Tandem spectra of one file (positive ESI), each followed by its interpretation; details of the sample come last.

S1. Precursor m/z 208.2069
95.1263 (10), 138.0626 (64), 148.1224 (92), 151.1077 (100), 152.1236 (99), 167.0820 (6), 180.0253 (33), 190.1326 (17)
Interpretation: Best ion formula, uncertain: C14H26N+. Some main peaks are unassigned, so the spectrum may be mixed. Retention time: 1894 s.

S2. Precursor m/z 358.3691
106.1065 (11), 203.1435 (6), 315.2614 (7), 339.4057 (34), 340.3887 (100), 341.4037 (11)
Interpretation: Ion formula C22H48NO2+; adduct and structure open. A better scan would help confirm this. Retention time: 1882 s.

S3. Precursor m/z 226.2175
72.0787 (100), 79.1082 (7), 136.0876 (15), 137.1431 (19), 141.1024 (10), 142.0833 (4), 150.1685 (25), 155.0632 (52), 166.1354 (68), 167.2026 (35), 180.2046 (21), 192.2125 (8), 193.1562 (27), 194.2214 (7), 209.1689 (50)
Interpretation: Best ion formula, uncertain: C14H28NO+. A better scan would help confirm this. Some main peaks are unassigned, so the spectrum may be mixed. Retention time: 1875 s.

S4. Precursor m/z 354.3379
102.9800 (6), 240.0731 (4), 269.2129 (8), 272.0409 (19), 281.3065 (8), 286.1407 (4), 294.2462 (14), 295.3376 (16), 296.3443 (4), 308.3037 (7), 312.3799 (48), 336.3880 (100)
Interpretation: Best ion formula, uncertain: C22H44NO2+. Some main peaks are unassigned, so the spectrum may be mixed. Retention time: 1870 s.

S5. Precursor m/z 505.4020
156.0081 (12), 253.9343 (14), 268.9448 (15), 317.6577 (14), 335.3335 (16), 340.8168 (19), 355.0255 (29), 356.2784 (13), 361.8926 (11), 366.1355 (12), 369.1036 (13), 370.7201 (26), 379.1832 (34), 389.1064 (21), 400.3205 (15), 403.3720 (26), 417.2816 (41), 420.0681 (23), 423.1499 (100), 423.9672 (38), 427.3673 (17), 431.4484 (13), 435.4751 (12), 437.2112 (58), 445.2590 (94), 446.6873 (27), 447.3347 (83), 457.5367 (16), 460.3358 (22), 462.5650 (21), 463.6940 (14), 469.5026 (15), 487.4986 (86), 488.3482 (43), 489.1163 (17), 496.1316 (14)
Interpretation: Best ion formula, uncertain: C30H53N2O4+. A better scan would help confirm this. Some main peaks are unassigned, so the spectrum may be mixed. Retention time: 1878 s.

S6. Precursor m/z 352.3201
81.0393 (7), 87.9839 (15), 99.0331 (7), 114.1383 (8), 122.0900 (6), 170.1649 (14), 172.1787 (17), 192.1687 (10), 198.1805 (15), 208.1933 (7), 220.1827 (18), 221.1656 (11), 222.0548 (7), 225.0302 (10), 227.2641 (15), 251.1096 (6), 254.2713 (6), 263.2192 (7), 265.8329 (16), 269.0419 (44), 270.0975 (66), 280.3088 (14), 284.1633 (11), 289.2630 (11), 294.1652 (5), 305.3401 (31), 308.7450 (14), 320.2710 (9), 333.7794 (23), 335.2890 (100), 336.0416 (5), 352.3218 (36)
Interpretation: Best ion formula, uncertain: C20H43NNaO2+. This ion alone may not settle the call. Some main peaks are unassigned, so the spectrum may be mixed. Retention time: 1874 s.

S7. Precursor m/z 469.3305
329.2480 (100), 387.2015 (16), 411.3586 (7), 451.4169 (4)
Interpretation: Ion C28H46NaO4+, likely [M+Na]+ of C28H46O4; structure open. A better scan would help confirm this. Retention time: 1896 s.
Peak assignments: 329.2480 = C22H33O2+ loss of C6H13NaO2

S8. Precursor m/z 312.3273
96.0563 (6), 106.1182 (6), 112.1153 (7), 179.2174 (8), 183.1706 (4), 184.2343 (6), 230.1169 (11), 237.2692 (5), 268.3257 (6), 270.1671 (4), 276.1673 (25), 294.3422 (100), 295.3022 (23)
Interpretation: Best ion formula, uncertain: C20H42NO+. Some main peaks are unassigned, so the spectrum may be mixed. Retention time: 1850 s.

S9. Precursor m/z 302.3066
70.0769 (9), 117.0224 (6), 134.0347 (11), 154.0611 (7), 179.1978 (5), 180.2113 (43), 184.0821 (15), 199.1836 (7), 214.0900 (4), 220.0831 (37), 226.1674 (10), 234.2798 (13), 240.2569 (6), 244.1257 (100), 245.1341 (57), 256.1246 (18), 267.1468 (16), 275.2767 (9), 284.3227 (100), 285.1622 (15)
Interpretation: Ion formula C18H40NO2+; adduct and structure open. Some main peaks are unassigned, so the spectrum may be mixed. Retention time: 1859 s.

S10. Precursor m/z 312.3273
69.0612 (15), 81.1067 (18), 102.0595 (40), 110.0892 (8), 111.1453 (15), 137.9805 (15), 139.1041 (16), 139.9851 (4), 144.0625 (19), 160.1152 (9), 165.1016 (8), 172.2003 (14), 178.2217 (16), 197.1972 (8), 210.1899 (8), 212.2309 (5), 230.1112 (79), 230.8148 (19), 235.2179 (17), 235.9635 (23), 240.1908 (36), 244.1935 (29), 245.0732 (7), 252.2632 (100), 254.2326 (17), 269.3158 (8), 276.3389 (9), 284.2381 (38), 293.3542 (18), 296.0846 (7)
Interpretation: Best ion formula, uncertain: C20H42NO+. A better scan would help confirm this. Some main peaks are unassigned, so the spectrum may be mixed. Retention time: 1897 s.

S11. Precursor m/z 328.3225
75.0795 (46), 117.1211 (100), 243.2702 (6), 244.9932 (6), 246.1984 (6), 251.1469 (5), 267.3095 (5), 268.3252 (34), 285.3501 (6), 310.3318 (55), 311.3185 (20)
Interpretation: Best ion formula, uncertain: C20H42NO2+. Some main peaks are unassigned, so the spectrum may be mixed. Retention time: 1887 s.

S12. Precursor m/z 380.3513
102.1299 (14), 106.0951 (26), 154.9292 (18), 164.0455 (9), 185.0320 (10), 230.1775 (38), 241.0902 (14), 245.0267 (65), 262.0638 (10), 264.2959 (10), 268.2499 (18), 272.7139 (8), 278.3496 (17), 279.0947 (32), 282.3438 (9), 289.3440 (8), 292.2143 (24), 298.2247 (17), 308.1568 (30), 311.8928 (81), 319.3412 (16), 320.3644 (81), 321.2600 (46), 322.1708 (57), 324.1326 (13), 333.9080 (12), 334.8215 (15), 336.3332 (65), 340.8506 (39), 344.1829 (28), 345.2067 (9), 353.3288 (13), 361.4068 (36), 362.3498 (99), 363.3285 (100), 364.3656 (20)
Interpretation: Best ion formula, uncertain: C22H47NNaO2+. This ion alone may not settle the call. Retention time: 1898 s.

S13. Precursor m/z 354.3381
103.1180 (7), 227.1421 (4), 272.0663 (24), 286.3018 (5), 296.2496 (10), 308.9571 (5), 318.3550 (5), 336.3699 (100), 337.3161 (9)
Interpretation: Best ion formula, uncertain: C22H44NO2+. Some main peaks are unassigned, so the spectrum may be mixed. Retention time: 1899 s.

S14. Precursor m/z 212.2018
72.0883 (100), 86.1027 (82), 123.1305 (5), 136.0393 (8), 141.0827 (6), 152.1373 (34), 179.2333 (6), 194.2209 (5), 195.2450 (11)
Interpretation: Best ion formula, uncertain: C13H26NO+. A better scan would help confirm this. Some main peaks are unassigned, so the spectrum may be mixed. Retention time: 1860 s.

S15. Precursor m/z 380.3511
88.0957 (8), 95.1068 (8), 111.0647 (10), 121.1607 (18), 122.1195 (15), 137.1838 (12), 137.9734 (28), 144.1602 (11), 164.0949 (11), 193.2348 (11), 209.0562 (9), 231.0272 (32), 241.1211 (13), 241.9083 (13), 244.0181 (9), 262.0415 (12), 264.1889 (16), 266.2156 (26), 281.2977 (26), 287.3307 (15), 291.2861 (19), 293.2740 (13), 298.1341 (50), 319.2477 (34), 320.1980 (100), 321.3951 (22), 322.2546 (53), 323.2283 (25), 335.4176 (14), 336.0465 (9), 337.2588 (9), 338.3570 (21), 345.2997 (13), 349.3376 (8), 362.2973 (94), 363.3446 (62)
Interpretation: Best ion formula, uncertain: C22H47NNaO2+. This ion alone may not settle the call. Some main peaks are unassigned, so the spectrum may be mixed. Retention time: 1870 s.

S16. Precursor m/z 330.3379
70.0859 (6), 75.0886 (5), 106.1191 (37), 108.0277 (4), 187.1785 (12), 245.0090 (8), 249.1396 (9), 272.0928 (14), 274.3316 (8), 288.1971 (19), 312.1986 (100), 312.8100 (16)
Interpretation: Best ion formula, uncertain: C20H44NO2+. Some main peaks are unassigned, so the spectrum may be mixed. Retention time: 1881 s.

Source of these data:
Source: Homo sapiens
Acquired on: LTQ Orbitrap Velos
Time: 48 h
Strain: HEK293T
Material: cells
Title: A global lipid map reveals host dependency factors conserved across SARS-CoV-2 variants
